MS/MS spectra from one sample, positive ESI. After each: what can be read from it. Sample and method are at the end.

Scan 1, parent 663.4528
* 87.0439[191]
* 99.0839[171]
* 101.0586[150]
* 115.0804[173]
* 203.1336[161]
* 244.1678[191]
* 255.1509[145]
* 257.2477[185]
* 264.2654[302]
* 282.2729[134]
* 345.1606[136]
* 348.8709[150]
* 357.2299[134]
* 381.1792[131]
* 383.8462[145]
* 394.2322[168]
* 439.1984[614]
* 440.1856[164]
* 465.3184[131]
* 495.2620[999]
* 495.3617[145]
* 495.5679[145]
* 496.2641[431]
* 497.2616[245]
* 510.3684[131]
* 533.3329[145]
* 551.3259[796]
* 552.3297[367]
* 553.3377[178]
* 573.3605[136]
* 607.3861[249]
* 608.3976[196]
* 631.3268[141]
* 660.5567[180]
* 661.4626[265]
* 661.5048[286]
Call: The ion is C42H64O4P+. Some main peaks are unassigned, so the spectrum may be mixed. Elutes at 582 s.

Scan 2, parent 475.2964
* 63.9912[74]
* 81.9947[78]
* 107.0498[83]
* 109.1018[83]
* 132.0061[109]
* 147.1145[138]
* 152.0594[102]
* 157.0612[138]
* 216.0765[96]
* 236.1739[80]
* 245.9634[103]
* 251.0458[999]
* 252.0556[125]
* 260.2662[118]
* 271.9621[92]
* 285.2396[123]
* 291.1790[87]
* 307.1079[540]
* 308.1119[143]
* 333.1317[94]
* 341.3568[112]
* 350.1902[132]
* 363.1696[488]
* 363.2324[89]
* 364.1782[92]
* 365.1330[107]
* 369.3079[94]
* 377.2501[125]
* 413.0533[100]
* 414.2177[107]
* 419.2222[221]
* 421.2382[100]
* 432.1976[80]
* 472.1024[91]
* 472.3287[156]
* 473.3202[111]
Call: Best ion formula, uncertain: C28H44O4P+. Elutes at 520 s.

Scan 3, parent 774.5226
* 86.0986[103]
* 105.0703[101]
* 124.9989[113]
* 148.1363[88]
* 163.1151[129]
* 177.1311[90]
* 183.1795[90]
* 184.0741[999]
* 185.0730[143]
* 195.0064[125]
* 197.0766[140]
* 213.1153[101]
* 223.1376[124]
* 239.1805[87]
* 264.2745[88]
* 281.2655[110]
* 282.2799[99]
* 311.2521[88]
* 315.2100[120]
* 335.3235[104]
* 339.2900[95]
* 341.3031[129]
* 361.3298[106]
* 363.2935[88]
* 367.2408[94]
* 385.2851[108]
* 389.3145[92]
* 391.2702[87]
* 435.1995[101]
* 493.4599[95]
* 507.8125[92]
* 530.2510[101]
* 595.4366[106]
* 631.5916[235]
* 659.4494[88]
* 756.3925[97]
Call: A weak lead: PS 35:2, C41H76NO10P, [M+H]+. A better scan would help confirm this. Estimated probability 0.63. Elutes at 532 s.
Peak formulas, by exact mass: 105.0703 C8H9+; 124.9989 C2H6O4P+; 184.0741 C5H15NO4P+; 195.0064 C5H8O6P+; 213.1153 C14H15NO+•; 239.1805 C18H23+; 282.2799 C18H36NO+; 339.2900 C21H39O3+; 341.3031 C21H41O3+; 361.3298 C21H45O4+; 385.2851 C22H42O3P+; 391.2702 C20H39O7+; 435.1995 C19H34NO8P+•; 493.4599 C32H61O3+

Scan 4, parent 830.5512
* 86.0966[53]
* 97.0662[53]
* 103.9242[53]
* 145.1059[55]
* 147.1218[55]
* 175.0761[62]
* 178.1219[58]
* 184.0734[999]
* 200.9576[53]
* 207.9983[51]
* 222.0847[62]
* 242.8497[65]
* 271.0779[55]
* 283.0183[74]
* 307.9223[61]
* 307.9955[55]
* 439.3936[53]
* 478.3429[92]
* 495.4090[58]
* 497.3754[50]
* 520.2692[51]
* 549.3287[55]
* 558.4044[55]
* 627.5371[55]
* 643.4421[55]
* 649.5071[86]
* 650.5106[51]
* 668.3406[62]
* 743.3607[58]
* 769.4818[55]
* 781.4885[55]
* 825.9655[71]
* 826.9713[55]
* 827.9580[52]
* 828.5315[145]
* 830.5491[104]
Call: Best ion formula, uncertain: C44H81NO11P+. Estimated probability 0.81. Elutes at 527 s.
Peak formulas, by exact mass: 86.0966 C5H12N+; 175.0761 C11H11O2+; 178.1219 C11H16NO+; 184.0734 C5H15NO4P+; 307.9955 C12H7NO7P+; 439.3936 C31H51O+; 478.3429 C28H49NO3P+; 497.3754 C29H54O4P+; 520.2692 C24H43NO9P+; 627.5371 C41H71O4+; 830.5491 C44H81NO11P+ (precursor)

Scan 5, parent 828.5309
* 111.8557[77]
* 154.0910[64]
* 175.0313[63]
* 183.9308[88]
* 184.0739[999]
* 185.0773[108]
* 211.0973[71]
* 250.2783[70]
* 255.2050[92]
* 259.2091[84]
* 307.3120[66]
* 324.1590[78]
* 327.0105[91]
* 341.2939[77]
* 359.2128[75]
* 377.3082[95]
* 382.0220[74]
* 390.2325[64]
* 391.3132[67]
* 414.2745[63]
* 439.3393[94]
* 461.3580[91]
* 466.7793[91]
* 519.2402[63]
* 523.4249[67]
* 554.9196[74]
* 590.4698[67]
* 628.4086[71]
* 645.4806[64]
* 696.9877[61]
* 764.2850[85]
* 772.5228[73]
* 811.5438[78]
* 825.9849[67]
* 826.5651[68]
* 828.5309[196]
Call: Best ion formula, uncertain: C42H80NNaO11P+. Another ion of the same compound would help confirm this. Estimated probability 0.66. Elutes at 530 s.
Peak formulas, by exact mass: 211.0973 C11H15O4+; 461.3580 C27H50NaO4+; 828.5309 C42H80NNaO11P+ (precursor)

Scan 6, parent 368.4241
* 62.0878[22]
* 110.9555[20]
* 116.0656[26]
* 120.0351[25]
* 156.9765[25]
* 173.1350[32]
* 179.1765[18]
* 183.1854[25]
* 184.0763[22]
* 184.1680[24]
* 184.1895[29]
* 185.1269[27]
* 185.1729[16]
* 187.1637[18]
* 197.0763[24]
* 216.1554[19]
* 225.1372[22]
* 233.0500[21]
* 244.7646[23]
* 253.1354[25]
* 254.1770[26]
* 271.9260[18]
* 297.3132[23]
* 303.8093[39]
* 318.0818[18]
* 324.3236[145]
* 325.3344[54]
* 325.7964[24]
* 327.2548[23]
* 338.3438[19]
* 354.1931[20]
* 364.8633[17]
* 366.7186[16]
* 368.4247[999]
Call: Best ion formula, uncertain: C25H54N+. A better scan would help confirm this. Elutes at 579 s.

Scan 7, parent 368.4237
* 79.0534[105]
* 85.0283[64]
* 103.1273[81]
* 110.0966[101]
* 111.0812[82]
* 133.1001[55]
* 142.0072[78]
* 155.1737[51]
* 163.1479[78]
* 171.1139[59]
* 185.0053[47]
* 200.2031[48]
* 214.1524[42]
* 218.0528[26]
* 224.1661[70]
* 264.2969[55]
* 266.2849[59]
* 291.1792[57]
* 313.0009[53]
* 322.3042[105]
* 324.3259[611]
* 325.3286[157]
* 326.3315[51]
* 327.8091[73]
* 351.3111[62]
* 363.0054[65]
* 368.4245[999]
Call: Best ion formula, uncertain: C25H54N+. A better scan would help confirm this. Elutes at 501 s.

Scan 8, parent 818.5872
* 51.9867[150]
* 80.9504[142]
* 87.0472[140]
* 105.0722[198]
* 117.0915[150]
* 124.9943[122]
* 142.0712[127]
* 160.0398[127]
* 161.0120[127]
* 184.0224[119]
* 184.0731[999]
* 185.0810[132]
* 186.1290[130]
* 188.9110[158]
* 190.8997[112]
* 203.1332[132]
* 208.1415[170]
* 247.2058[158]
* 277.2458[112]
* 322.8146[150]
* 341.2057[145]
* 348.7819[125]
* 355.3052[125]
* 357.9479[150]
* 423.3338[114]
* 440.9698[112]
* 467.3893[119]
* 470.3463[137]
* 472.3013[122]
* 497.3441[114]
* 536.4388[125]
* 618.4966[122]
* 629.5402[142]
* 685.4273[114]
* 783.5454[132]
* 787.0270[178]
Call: A weak lead: PC 36:2;O2, C44H84NO10P, [M+H]+. Elutes at 604 s.

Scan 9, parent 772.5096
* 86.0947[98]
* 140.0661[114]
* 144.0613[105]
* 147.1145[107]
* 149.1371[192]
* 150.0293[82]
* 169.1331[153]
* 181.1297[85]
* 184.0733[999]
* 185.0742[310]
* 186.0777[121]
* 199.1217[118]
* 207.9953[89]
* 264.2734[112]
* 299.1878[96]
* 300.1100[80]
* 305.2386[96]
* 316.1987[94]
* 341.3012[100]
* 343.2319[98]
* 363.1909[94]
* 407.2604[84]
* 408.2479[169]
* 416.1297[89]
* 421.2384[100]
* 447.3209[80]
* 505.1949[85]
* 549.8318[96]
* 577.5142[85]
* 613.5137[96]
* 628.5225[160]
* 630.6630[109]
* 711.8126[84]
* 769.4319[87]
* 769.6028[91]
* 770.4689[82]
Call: Best ion formula, uncertain: C41H75NO10P+. Elutes at 530 s.

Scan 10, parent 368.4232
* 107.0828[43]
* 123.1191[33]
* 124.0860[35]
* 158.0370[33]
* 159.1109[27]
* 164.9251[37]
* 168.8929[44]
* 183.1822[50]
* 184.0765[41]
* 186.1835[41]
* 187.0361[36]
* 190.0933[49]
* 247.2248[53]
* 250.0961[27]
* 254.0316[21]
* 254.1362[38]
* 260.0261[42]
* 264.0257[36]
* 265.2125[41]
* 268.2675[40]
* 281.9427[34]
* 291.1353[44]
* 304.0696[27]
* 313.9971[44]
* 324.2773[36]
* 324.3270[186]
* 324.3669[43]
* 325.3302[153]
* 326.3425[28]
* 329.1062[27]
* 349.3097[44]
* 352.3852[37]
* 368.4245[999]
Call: Best ion formula, uncertain: C25H54N+. A better scan would help confirm this. Elutes at 532 s.

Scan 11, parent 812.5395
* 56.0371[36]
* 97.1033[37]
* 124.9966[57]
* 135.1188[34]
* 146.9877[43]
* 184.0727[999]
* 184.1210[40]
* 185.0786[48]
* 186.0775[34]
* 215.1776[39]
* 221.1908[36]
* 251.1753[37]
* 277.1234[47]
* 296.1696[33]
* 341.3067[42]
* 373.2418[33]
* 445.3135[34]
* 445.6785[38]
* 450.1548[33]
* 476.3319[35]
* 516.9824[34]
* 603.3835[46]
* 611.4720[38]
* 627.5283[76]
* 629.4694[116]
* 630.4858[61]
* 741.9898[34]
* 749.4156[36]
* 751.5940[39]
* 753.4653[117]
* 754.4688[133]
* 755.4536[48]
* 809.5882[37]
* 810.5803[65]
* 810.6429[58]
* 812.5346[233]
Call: Likely the lipid PS 38:4 (C44H78NO10P, [M+H]+). Estimated probability 0.74. Elutes at 541 s.
Peak formulas, by exact mass: 184.0727 C5H15NO4P+; 277.1234 C19H17O2+; 341.3067 C21H41O3+; 629.4694 C39H66O4P+; 753.4653 C41H70O10P+ (C3H9N lost); 754.4688 C40H69NO10P+ (C4H10 lost); 812.5346 C44H79NO10P+ (precursor)

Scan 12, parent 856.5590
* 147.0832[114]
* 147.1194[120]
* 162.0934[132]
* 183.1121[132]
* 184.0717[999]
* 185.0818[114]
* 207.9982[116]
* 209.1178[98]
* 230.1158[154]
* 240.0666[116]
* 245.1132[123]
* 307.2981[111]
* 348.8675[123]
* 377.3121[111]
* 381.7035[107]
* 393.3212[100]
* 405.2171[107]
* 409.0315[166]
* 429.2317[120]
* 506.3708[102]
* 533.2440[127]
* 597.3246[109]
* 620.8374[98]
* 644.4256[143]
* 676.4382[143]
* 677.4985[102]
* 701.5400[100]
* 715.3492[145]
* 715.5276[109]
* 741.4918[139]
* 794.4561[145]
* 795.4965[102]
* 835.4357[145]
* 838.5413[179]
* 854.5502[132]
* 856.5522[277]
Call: Best ion formula, uncertain: C46H81NO11P+. What was isolated is the M+2 isotope of that ion. Elutes at 502 s.

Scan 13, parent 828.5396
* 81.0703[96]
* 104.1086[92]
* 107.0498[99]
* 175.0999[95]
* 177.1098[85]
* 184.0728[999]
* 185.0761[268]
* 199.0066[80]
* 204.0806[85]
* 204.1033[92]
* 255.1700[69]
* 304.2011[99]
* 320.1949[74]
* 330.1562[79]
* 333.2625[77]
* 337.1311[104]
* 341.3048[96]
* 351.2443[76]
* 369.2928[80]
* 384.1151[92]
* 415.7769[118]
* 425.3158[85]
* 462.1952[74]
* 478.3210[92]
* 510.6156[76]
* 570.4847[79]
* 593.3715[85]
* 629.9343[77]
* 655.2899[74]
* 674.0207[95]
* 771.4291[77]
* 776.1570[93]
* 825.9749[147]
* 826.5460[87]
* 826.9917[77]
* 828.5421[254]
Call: Best ion formula, uncertain: C44H79NO11P+. Estimated probability 0.55. Elutes at 525 s.
Ranked candidates for C44H78NO11P [M+H]+: CCCCCC=CCC1C(=CC2OC2CCCC(=O)OC(COC(=O)CCCCCCCCCCCCCCC)COP(=O)([O-])OCC[N+](C)(C)C)C(=O)CC1O (0.29); not listed (0.71)
Peak formulas, by exact mass: 81.0703 C6H9+; 107.0498 C7H7O+; 184.0728 C5H15NO4P+; 204.0806 C15H10N+; 330.1562 C15H24NO7+; 333.2625 C18H37O5+; 337.1311 C20H19NO4+•; 341.3048 C21H41O3+; 425.3158 C25H46O3P+; 828.5421 C44H79NO11P+ (precursor)

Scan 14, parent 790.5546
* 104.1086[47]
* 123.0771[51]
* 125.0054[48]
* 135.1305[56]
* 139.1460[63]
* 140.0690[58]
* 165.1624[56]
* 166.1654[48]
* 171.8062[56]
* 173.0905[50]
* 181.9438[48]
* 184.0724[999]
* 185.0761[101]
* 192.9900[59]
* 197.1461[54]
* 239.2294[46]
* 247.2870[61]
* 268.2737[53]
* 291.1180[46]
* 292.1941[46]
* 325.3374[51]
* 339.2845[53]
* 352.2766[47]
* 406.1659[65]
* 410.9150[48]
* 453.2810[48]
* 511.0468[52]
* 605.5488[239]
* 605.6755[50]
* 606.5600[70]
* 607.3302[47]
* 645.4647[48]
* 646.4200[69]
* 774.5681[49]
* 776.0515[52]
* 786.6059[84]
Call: A weak lead: PS 36:1, C42H80NO10P, [M+H]+. A better scan would help confirm this. Estimated probability 0.52. Elutes at 524 s.
Peak formulas, by exact mass: 184.0724 C5H15NO4P+; 192.9900 C5H6O6P+; 291.1180 C23H15+; 605.5488 C39H73O4+; 606.5600 C35H77NO4P+; 645.4647 C39H66O5P+

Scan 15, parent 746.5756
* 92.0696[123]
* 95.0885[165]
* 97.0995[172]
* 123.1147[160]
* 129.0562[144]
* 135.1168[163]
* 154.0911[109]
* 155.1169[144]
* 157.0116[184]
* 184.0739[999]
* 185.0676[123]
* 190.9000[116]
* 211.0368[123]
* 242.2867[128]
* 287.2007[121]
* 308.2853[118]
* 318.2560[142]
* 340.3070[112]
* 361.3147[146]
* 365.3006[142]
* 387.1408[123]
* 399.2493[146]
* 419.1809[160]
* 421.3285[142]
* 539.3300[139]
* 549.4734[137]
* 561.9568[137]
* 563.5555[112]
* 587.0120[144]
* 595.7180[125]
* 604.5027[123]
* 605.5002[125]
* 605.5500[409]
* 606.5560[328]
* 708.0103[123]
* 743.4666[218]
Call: Low-mass fragments fit 135.1168 C10H15+, 92.0696 C3H10NO2+. Elutes at 567 s.

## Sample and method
Organism or sample type: Mus musculus
MS platform: maXis
Sex: female
Genotype: germ free
Method: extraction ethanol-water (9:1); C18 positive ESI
Health: healthy
Extract: ethanol-water (9:1)
Study: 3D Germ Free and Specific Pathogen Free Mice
